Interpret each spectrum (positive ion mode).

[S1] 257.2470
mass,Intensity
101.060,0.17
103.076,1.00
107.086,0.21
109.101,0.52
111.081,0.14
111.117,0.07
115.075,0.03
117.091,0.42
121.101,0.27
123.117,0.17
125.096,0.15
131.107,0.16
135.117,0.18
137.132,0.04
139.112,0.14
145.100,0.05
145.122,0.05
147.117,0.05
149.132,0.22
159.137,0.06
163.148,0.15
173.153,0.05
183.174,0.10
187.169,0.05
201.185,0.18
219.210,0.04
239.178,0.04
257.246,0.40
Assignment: Low-mass fragments fit 131.107 C7H15O2+, 117.091 C6H13O2+, 111.117 C8H15+, 103.076 C5H11O2+, 101.060 C5H9O2+. Eluted at 6.9 min.

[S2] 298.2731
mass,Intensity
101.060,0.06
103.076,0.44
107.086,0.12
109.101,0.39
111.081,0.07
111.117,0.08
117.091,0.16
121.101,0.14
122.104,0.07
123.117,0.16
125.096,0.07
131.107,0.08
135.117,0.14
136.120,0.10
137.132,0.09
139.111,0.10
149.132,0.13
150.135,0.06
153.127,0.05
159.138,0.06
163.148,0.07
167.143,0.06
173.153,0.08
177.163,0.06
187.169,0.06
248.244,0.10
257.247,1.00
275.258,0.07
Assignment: Low-mass fragments fit 173.153 C10H21O2+, 159.138 C9H19O2+, 137.132 C10H17+, 131.107 C7H15O2+, 123.117 C9H15+, 117.091 C6H13O2+, 111.117 C8H15+, 111.081 C7H11O+, 109.101 C8H13+, 103.076 C5H11O2+, 101.060 C5H9O2+. Eluted at 6.9 min.

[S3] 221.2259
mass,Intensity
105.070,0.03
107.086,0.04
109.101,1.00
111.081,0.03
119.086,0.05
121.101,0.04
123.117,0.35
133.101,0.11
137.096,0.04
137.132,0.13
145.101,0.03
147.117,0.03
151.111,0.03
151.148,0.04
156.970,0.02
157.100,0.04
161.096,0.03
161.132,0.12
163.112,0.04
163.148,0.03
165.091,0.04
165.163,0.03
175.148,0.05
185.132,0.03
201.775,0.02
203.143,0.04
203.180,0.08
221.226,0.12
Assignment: Low-mass fragments fit 137.132 C10H17+, 123.117 C9H15+, 109.101 C8H13+. Eluted at 6.9 min.

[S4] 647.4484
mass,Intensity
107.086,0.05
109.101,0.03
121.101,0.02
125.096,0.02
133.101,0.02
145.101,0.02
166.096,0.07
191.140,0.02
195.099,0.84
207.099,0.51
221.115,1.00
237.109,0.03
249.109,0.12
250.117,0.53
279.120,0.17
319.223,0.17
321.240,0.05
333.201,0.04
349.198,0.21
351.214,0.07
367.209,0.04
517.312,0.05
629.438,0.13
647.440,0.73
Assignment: Unassigned. Eluted at 6.9 min.

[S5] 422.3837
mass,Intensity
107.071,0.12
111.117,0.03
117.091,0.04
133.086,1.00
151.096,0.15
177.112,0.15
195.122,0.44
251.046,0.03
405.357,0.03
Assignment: Low-mass fragments fit 133.086 C6H13O3+, 107.071 C4H11O3+. Eluted at 7.0 min.

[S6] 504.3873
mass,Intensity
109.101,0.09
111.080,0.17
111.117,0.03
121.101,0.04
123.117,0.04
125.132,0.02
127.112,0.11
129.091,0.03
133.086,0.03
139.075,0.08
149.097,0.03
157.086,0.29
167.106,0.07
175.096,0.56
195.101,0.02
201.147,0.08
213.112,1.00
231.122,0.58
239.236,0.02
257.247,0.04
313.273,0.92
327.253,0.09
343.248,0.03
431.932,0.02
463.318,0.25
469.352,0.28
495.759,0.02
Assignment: Low-mass fragments fit 157.086 C8H13O3+, 127.112 C8H15O+, 111.080 C7H11O+, 109.101 C8H13+. Eluted at 7.0 min.

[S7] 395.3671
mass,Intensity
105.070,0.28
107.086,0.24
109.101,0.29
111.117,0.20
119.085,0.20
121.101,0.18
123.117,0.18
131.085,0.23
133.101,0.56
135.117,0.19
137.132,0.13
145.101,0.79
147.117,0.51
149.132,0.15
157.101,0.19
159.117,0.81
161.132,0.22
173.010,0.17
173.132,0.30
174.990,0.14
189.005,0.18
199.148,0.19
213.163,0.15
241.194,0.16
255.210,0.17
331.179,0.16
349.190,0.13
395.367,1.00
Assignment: Low-mass fragments fit 173.132 C13H17+, 161.132 C12H17+, 159.117 C12H15+, 157.101 C12H13+, 149.132 C11H17+, 147.117 C11H15+, 145.101 C11H13+, 137.132 C10H17+, 135.117 C10H15+, 133.101 C10H13+, 131.085 C10H11+, 123.117 C9H15+, 119.085 C9H11+, 111.117 C8H15+, 109.101 C8H13+, 107.086 C8H11+, 105.070 C8H9+. Eluted at 7.0 min.

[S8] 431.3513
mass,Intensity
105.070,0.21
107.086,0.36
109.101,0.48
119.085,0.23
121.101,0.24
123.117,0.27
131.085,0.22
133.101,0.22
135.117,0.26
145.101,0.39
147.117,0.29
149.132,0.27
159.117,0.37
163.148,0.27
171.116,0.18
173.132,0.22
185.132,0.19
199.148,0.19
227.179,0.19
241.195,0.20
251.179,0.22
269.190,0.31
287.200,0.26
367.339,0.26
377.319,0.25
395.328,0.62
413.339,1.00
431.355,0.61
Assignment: Low-mass fragments fit 173.132 C13H17+, 171.116 C13H15+, 163.148 C12H19+, 159.117 C12H15+, 149.132 C11H17+, 147.117 C11H15+, 145.101 C11H13+, 135.117 C10H15+, 133.101 C10H13+, 131.085 C10H11+, 123.117 C9H15+, 119.085 C9H11+, 109.101 C8H13+, 107.086 C8H11+, 105.070 C8H9+. Eluted at 7.0 min.

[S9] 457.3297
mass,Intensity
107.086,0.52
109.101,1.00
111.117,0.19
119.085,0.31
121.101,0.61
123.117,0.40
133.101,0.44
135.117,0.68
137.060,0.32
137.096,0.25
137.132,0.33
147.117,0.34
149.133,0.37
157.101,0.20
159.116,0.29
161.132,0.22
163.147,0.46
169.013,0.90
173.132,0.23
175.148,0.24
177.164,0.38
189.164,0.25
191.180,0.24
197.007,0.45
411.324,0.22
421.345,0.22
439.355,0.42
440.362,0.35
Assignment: Low-mass fragments fit 173.132 C13H17+, 163.147 C12H19+, 161.132 C12H17+, 159.116 C12H15+, 157.101 C12H13+, 149.133 C11H17+, 147.117 C11H15+, 137.132 C10H17+, 135.117 C10H15+, 133.101 C10H13+, 123.117 C9H15+, 119.085 C9H11+, 111.117 C8H15+, 109.101 C8H13+, 107.086 C8H11+. Eluted at 7.0 min.

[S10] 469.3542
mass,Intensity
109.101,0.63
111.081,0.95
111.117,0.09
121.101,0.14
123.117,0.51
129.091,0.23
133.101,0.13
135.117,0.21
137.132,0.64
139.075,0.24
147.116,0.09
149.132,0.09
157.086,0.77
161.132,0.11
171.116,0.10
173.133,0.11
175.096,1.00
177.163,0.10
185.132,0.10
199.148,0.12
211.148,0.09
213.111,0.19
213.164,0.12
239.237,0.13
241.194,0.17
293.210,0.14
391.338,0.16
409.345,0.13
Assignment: Low-mass fragments fit 173.133 C13H17+, 171.116 C13H15+, 161.132 C12H17+, 157.086 C8H13O3+, 149.132 C11H17+, 147.116 C11H15+, 137.132 C10H17+, 135.117 C10H15+, 133.101 C10H13+, 129.091 C7H13O2+, 123.117 C9H15+, 111.117 C8H15+, 111.081 C7H11O+, 109.101 C8H13+. Eluted at 7.0 min.

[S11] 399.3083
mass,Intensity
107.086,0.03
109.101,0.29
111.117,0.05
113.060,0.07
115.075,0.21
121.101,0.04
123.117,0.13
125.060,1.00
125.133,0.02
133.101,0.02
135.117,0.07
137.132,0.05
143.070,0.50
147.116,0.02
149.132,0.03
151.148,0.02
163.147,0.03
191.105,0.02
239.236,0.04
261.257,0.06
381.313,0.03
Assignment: Low-mass fragments fit 143.070 C7H11O3+, 137.132 C10H17+, 135.117 C10H15+, 125.060 C7H9O2+, 123.117 C9H15+, 115.075 C6H11O2+, 113.060 C6H9O2+, 109.101 C8H13+. Eluted at 7.0 min.

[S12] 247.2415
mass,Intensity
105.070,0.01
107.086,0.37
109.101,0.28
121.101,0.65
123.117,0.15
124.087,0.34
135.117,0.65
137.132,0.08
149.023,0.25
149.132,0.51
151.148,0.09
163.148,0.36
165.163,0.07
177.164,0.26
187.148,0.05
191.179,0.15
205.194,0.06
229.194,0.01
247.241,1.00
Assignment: Low-mass fragments fit 165.163 C12H21+, 163.148 C12H19+, 151.148 C11H19+, 149.132 C11H17+, 137.132 C10H17+, 135.117 C10H15+, 123.117 C9H15+, 109.101 C8H13+, 107.086 C8H11+. Eluted at 7.0 min.

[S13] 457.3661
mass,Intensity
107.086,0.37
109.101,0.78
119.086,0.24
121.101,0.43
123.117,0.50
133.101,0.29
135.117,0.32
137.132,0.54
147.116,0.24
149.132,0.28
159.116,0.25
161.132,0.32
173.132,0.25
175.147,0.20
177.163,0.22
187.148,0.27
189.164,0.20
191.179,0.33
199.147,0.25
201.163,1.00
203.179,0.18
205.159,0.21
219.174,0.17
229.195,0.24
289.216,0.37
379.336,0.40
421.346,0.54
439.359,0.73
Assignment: Low-mass fragments fit 173.132 C13H17+, 161.132 C12H17+, 159.116 C12H15+, 149.132 C11H17+, 147.116 C11H15+, 137.132 C10H17+, 135.117 C10H15+, 133.101 C10H13+, 123.117 C9H15+, 119.086 C9H11+, 109.101 C8H13+, 107.086 C8H11+. Eluted at 7.0 min.

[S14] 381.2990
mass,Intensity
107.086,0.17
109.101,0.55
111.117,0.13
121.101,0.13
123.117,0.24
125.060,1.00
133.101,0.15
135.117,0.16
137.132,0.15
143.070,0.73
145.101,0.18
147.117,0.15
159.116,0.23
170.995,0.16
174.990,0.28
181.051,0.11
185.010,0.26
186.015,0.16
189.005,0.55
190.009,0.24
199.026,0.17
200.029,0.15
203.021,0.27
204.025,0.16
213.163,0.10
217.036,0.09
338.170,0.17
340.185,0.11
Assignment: Low-mass fragments fit 159.116 C12H15+, 147.117 C11H15+, 145.101 C11H13+, 143.070 C7H11O3+, 137.132 C10H17+, 135.117 C10H15+, 133.101 C10H13+, 125.060 C7H9O2+, 123.117 C9H15+, 111.117 C8H15+, 109.101 C8H13+, 107.086 C8H11+. Eluted at 7.1 min.

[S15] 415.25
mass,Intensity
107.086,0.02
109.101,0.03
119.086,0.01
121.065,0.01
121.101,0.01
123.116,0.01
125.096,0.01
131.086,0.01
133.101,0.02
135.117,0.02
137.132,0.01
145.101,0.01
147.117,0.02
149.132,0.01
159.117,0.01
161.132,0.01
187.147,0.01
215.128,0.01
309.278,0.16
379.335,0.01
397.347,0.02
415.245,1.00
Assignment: Low-mass fragments fit 147.117 C11H15+, 135.117 C10H15+, 133.101 C10H13+, 123.116 C9H15+, 109.101 C8H13+, 107.086 C8H11+. Eluted at 7.1 min.

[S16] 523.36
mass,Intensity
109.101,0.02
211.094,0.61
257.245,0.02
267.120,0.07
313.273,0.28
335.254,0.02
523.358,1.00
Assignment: No confident match or formula. Eluted at 7.1 min.

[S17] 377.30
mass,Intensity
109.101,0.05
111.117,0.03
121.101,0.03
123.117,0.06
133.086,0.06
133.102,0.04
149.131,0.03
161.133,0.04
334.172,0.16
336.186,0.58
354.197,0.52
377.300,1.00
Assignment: Low-mass fragments fit 161.133 C12H17+, 133.102 C10H13+, 133.086 C6H13O3+, 123.117 C9H15+, 111.117 C8H15+, 109.101 C8H13+. Eluted at 7.1 min.

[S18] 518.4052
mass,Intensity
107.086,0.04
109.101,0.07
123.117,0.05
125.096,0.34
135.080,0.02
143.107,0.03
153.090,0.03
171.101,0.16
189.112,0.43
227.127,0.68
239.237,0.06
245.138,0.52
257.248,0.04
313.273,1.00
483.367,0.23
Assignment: Low-mass fragments fit 125.096 C8H13O+, 109.101 C8H13+. Eluted at 7.1 min.

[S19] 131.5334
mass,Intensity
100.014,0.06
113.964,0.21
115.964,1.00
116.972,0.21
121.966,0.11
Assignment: Likely inorganic or metal-containing ion. Eluted at 7.1 min.

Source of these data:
The study covers: Homo sapiens, Felis catus
Instrument: qExactive
Preparation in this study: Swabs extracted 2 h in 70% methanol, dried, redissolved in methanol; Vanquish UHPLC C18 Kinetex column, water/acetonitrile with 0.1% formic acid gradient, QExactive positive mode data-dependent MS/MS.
Sample metadata: method: C18 reversed phase, positive mode, QExactive, data-dependent MS/MS; extract: 70% methanol swab extract
Project: Fermentation Festival Samples GNPS
